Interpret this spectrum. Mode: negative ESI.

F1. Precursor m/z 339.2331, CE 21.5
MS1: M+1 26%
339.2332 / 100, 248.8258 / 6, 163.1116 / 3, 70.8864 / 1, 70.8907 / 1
Composition C23H31O2-; not identified further. Eluted at 17.0 min.

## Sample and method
Organism: Solanum lycopersicum
Instrument: Thermo Q Exactive Plus Orbitrap
Extract: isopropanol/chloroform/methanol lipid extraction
Method: C30 reversed phase, negative mode
Treatment: control (no waterlogging)
Strain: Moneymaker
Material: roots
Sample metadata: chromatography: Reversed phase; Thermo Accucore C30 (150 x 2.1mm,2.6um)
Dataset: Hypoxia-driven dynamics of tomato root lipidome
